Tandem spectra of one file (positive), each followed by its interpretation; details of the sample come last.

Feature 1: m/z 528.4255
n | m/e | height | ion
1 | 339.2876 | 1000 | C21H39O3+
2 | 229.1432 | 668 | C12H21O4+
3 | 493.3870 | 321 | C30H53O5+ (loss of H2O + NH3)
4 | 494.3888 | 144 | 
5 | 340.2914 | 143 | 
6 | 265.2523 | 122 | C18H33O+
7 | 230.1481 | 113 | 
8 | 247.2449 | 74 | 
9 | 289.2698 | 72 | 
10 | 495.3966 | 70 | 
11 | 241.1930 | 70 | 
12 | 214.1284 | 68 | 
13 | 484.4151 | 67 | 
14 | 213.1122 | 65 | C11H17O4+
15 | 249.1472 | 61 | C15H21O3+
16 | 341.2972 | 50 | 
17 | 509.3645 | 50 | 
18 | 265.0376 | 48 | 
19 | 509.3861 | 48 | 
20 | 232.1402 | 48 | 
21 | 357.3068 | 47 | 
22 | 526.4212 | 47 | 
What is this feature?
Best ion formula, uncertain: C30H58NO6+. Estimated probability 0.84. It comes off at 9.2 min.

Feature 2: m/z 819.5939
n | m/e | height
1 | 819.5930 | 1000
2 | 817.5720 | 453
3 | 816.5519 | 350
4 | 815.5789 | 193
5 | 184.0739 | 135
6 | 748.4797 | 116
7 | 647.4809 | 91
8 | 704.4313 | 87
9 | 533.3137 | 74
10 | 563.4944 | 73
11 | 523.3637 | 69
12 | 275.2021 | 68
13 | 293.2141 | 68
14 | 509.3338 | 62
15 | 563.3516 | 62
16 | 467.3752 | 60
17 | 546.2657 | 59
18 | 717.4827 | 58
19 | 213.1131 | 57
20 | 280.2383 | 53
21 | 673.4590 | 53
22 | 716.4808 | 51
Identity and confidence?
Best ion formula, uncertain: C46H84NaO10+. Another ion of the same compound would help confirm this. It comes off at 9.8 min.

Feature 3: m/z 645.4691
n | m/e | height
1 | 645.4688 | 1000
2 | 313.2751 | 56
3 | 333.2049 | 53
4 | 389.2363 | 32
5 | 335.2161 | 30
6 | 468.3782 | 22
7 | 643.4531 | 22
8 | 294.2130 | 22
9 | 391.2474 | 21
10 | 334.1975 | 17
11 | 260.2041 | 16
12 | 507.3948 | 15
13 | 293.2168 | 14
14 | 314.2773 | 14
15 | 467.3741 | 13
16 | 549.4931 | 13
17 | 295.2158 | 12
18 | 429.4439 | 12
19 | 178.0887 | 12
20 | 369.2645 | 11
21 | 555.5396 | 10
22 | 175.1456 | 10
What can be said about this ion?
Best ion formula, uncertain: C39H65O7+. A better scan would help confirm this. It comes off at 9.9 min.

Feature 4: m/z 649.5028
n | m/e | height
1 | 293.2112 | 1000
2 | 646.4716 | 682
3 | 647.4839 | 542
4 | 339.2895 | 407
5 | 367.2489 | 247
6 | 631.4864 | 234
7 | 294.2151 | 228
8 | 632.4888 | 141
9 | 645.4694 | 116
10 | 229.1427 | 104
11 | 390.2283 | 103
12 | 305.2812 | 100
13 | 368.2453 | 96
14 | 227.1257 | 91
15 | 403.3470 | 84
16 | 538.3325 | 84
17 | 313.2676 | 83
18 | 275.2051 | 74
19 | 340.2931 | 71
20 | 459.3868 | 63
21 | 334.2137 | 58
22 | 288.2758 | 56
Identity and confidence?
Best ion formula, uncertain: C39H69O7+. A better scan would help confirm this. It comes off at 10.0 min.

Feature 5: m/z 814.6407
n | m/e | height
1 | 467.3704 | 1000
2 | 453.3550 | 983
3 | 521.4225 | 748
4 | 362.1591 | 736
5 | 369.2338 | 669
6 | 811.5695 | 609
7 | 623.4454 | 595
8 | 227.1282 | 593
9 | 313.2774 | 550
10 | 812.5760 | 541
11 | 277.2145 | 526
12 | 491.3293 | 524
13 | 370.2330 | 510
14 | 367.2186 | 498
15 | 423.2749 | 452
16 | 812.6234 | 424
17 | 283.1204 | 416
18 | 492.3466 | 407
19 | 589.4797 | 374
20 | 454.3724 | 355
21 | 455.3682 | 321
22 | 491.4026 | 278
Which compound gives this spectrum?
Best ion formula, uncertain: C46H88NO10+. A better scan would help confirm this. It comes off at 10.1 min.

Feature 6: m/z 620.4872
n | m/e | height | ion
1 | 192.1373 | 1000 | C12H18NO+
2 | 290.2106 | 490 | C18H28NO2+
3 | 313.2791 | 267 | 
4 | 308.2192 | 229 | 
5 | 382.2541 | 207 | 
6 | 275.1897 | 195 | 
7 | 618.5425 | 167 | 
8 | 617.5308 | 140 | 
9 | 253.1508 | 131 | 
10 | 367.2406 | 121 | 
11 | 292.1873 | 119 | 
12 | 227.1262 | 116 | 
13 | 393.3496 | 111 | 
14 | 239.2417 | 108 | 
15 | 257.1894 | 108 | C18H25O+
16 | 618.5084 | 108 | 
17 | 337.1569 | 106 | 
18 | 371.1506 | 103 | 
19 | 618.6163 | 100 | 
20 | 540.0135 | 99 | 
21 | 193.1384 | 98 | 
22 | 362.2635 | 97 | 
Best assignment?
Best ion formula, uncertain: C37H66NO6+. Estimated probability 0.60. It comes off at 10.1 min.

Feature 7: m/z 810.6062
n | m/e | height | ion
1 | 293.2113 | 1000 | C18H29O3+
2 | 483.3664 | 318 | 
3 | 605.4757 | 309 | C35H66NaO6+
4 | 537.3409 | 302 | C28H50NaO8+
5 | 362.1577 | 285 | 
6 | 380.1671 | 226 | 
7 | 227.1289 | 194 | 
8 | 775.5773 | 181 | 
9 | 294.2177 | 139 | 
10 | 606.4805 | 137 | 
11 | 484.3768 | 130 | 
12 | 275.1985 | 112 | C16H28NaO2+
13 | 453.3615 | 110 | 
14 | 334.1639 | 105 | C18H24NO5+
15 | 436.2314 | 104 | 
16 | 313.2725 | 89 | C19H37O3+
17 | 369.2262 | 88 | 
18 | 360.1455 | 86 | 
19 | 316.1547 | 80 | C18H22NO4+
20 | 399.2383 | 76 | C21H35O7+
21 | 339.2889 | 71 | C21H39O3+
22 | 538.3358 | 70 | C27H49NNaO8+
Annotation?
Tentatively the lipid HexCer 38:1;O4 (C44H85NO10, [M+Na]+). Another ion of the same compound would help confirm this. Estimated probability 0.66. It comes off at 10.2 min.

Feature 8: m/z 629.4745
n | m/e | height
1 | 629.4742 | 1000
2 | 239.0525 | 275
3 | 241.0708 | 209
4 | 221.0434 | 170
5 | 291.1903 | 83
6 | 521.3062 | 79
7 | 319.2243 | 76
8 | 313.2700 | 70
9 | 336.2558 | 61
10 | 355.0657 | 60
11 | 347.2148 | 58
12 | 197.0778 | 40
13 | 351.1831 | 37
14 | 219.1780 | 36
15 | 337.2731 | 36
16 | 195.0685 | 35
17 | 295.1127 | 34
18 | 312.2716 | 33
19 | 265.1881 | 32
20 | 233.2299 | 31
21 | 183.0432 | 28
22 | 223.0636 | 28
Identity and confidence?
Ion formula C37H66NaO6+; adduct and structure open. Another ion of the same compound would help confirm this. It comes off at 10.2 min.

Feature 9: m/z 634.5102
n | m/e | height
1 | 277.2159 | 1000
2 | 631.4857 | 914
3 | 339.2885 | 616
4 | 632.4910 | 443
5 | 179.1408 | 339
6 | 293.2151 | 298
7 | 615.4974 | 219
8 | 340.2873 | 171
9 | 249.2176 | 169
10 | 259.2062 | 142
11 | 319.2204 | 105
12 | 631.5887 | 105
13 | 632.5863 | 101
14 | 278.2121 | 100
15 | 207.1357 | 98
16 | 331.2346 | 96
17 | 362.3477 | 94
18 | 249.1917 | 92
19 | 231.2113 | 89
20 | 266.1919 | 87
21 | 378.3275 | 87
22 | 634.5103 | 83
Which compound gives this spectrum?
Best ion formula, uncertain: C39H69O6+. The selected precursor is its M+1 isotope peak. It comes off at 10.4 min.

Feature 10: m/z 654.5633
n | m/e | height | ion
1 | 264.1226 | 1000 | 
2 | 339.2910 | 893 | C24H37N+•
3 | 601.5192 | 826 | C39H69O4+ (loss of 2 H2O + NH3)
4 | 337.2739 | 715 | C21H37O3+
5 | 602.5231 | 392 | 
6 | 544.3621 | 296 | 
7 | 617.5195 | 290 | 
8 | 340.2924 | 272 | 
9 | 353.2702 | 263 | C24H35NO+•
10 | 192.1380 | 247 | C12H18NO+
11 | 279.2362 | 233 | 
12 | 190.1229 | 187 | C12H16NO+
13 | 234.1125 | 172 | C13H16NO3+
14 | 265.2475 | 168 | 
15 | 245.2224 | 148 | 
16 | 331.1239 | 138 | 
17 | 263.2370 | 120 | C18H31O+
18 | 369.3125 | 109 | 
19 | 227.0905 | 95 | C11H15O5+
20 | 251.2374 | 95 | C17H31O+
21 | 262.1086 | 95 | 
22 | 351.3005 | 95 | 
What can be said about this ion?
Best ion formula, uncertain: C39H76NO6+. A better scan would help confirm this. Estimated probability 0.79. It comes off at 10.6 min.

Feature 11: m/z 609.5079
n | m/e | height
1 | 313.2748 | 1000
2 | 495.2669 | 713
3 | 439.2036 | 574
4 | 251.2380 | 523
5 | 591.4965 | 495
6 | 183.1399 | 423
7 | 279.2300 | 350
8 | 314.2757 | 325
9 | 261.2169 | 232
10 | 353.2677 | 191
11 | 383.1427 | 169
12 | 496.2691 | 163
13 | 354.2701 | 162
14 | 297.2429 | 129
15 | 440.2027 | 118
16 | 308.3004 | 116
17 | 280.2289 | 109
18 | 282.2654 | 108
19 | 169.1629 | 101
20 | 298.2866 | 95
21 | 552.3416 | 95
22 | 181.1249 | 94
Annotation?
Ion C37H69O6+, likely [M+H]+ of C37H68O6; structure open. Much of the strong signal is not assigned to this ion. It comes off at 10.6 min.

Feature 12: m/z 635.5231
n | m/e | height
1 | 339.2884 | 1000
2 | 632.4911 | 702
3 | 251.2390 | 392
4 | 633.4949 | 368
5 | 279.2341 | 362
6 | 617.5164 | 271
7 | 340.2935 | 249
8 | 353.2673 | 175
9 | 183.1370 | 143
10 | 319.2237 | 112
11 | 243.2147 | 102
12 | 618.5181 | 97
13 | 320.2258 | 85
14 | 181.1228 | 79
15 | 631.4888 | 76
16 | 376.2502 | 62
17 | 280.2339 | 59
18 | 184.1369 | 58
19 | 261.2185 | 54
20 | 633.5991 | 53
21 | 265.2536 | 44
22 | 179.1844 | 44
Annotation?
Best ion formula, uncertain: C39H71O6+. It comes off at 10.7 min.

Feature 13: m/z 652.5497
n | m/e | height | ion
1 | 339.2886 | 1000 | C21H39O3+
2 | 617.5131 | 544 | C39H69O5+ (loss of H2O + NH3)
3 | 353.2684 | 373 | C21H37O4+
4 | 618.5182 | 250 | 
5 | 279.2320 | 214 | C18H31O2+
6 | 251.2356 | 172 | C17H31O+
7 | 340.2900 | 158 | 
8 | 280.2353 | 114 | 
9 | 233.2249 | 92 | 
10 | 262.2232 | 83 | 
11 | 261.2269 | 80 | 
12 | 354.2677 | 67 | 
13 | 619.5164 | 63 | 
14 | 265.2496 | 60 | 
15 | 183.1404 | 57 | 
16 | 601.5150 | 57 | 
17 | 341.3005 | 54 | 
18 | 243.2135 | 45 | 
19 | 319.2182 | 42 | 
20 | 209.1544 | 40 | 
21 | 297.2454 | 36 | 
22 | 187.1490 | 35 | 
Which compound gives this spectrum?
Best ion formula, uncertain: C39H74NO6+. It comes off at 10.7 min.

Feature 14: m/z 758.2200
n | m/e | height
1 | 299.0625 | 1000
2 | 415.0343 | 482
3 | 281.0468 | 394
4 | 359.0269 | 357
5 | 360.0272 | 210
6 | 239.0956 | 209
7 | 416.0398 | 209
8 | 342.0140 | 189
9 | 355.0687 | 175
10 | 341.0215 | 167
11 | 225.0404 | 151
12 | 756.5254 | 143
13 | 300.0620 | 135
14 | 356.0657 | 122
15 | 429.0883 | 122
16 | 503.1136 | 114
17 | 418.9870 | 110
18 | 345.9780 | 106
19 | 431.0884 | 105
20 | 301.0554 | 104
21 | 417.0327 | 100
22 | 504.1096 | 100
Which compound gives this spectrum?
Likely siloxane background ion. Estimated probability 0.95. It comes off at 11.1 min.

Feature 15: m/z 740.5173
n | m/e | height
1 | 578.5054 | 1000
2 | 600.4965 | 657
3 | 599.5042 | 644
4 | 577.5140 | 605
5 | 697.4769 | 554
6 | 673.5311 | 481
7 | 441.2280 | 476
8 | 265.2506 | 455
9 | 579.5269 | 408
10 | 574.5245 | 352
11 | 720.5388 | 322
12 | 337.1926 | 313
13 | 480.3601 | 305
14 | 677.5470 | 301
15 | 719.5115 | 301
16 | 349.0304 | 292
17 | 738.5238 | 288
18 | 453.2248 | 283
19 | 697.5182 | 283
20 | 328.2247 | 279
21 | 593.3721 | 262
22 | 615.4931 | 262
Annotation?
Best ion formula, uncertain: C41H75NO8P+. A better scan would help confirm this. It comes off at 11.7 min.

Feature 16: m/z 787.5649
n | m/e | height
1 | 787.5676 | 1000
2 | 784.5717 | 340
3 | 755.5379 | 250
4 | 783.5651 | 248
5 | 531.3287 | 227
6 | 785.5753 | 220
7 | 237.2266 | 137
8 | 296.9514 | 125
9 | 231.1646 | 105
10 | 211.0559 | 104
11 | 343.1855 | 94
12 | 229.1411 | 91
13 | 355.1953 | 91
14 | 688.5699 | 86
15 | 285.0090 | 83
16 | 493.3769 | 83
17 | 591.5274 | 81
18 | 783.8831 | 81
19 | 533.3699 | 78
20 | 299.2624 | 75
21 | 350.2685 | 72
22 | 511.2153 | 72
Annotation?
Losses from the precursor: CH4O to 755.5379. Formula: undetermined. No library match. It comes off at 11.7 min.

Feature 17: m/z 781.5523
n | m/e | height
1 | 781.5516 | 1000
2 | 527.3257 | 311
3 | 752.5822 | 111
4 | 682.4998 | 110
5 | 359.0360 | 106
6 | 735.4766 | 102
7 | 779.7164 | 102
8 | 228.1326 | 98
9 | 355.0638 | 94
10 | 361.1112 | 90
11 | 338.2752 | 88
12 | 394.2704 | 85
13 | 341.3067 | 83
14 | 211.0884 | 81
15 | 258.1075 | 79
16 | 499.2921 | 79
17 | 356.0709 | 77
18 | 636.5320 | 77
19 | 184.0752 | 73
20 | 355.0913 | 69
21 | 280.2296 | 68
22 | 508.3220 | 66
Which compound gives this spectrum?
Best ion formula, uncertain: C44H79NO8P+. The selected precursor is its M+1 isotope peak. It comes off at 11.8 min.

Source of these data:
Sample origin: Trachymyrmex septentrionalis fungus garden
Instrument: maXis
Material: fungus garden
Extract: dichloromethane/methanol
Method: C18 reversed phase, ESI, maXis Q-TOF
Title: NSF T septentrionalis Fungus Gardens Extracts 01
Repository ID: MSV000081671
